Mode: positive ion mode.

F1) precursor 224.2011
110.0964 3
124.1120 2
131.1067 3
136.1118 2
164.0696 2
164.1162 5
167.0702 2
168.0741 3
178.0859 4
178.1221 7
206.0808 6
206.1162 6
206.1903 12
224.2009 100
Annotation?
C14H26NO+; most likely C14H25NO as [M+H]+. No structure assigned. It comes off at 273 s.

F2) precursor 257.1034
128.0817 1
159.0915 1
165.0909 1
171.0788 1
186.1025 38 C11H12N3+ (C2HNO2 lost)
214.0974 22 C12H12N3O+ (HNCO lost)
221.1180 1
239.1195 1
257.1035 100 C13H13N4O2+ (precursor)
Identity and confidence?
[M+H]+ of C13H12N4O2, probably Lumiflavin, Cc1cc2nc3c(O)nc(=O)nc-3n(C)c2cc1C. Likely class: Pteridines and derivatives. (p = 0.82). It comes off at 272 s.
Candidates for C13H12N4O2 [M+H]+, with the chance of each: Lumiflavin, Cc1cc2nc3c(O)nc(=O)nc-3n(C)c2cc1C (0.82); none of these (0.18)

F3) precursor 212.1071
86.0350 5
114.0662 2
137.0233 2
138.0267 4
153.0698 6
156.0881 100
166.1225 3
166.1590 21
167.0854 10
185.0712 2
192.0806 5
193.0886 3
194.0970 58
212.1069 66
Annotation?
C14H14NO+; most likely C14H13NO as [M+H]+. No structure assigned. It comes off at 275 s.

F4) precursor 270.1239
94.0651 6 C6H8N+
131.0604 16 C8H7N2+
132.0767 8 C4H10N3O2+
139.1118 3
177.0661 11 C9H9N2O2+ (C6H7N lost)
193.0859 3
195.0916 74 C13H11N2+ (C2H5NO2 lost)
207.1016 4
210.1118 3
235.0966 9
252.0982 3
252.1249 3
253.1073 6
270.1221 100 C15H16N3O2+ (precursor)
Identity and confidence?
Tentatively 2-(dianilinomethylideneamino)acetic acid, O=C(O)CN=C(Nc1ccccc1)Nc1ccccc1 (C15H15N3O2, [M+H]+). (p = 0.55). It comes off at 273 s.
Candidates for C15H15N3O2 [M+H]+, with the chance of each: 2-(dianilinomethylideneamino)acetic acid, O=C(O)CN=C(Nc1ccccc1)Nc1ccccc1 (0.55); none of these (0.45)

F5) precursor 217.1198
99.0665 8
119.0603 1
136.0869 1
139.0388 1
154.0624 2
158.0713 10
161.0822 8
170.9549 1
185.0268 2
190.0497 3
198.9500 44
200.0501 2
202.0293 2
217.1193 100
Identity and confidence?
Tentative composition C12H18NaO2+. Another ion of the same compound would help confirm this. It comes off at 275 s.

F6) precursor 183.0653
95.0491 70 C6H7O+ (C3H4O3 lost)
95.0855 16 C7H11+ (C2O4 lost)
109.1012 9
119.0855 20
123.0440 100 C7H7O2+ (C2H4O2 lost)
123.0803 32
125.0597 9 C7H9O2+ (C2H2O2 lost)
137.0960 25
140.0467 25 C7H8O3+•
147.0803 11
155.0702 34 C8H11O3+ (CO lost)
165.0546 13 C9H9O3+ (H2O lost)
165.0909 23
183.0628 12
Which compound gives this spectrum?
[M+H]+ of C9H10O4; a weak lead is Syringaldehyde, COc1cc(C=O)cc(OC)c1O or something close to it. (p = 0.53). It comes off at 274 s.
Candidates for C9H10O4 [M+H]+, with the chance of each: Syringaldehyde, COc1cc(C=O)cc(OC)c1O (0.19); none of these (0.81)

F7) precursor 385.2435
83.0494 25 C5H7O+
89.0598 100 C4H9O2+
95.0492 27 C6H7O+
97.0648 27 C6H9O+
103.0754 99 C5H11O2+
123.0806 26 C8H11O+
143.0703 34 C7H11O3+
145.0861 31 C7H13O3+
177.1124 46 C8H17O4+
273.1461 29
344.1496 59
350.1287 27
367.1262 58
367.1734 32
Best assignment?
Tentative composition C17H37O9+. (p = 0.58). It comes off at 273 s.
Candidates for C17H36O9 [M+H]+, with the chance of each: COCCOCCOCCOCCOCCOCCOCCOCCO (0.38); none of these (0.62)

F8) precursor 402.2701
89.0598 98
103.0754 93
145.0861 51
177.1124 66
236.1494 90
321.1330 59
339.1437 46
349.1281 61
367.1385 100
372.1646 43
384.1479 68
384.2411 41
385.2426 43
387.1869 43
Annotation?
The ion is C17H40NO9+. This scan alone may not settle the call. It comes off at 274 s.

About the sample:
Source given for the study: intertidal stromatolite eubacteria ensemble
Instrument: Q Exactive
Sample: setting: stromatolite barrage pool; site: S8; method: C18 reverse phase, positive ESI, Q Exactive; material: pool water (dissolved organic matter); extract: methanol (100%)
Project: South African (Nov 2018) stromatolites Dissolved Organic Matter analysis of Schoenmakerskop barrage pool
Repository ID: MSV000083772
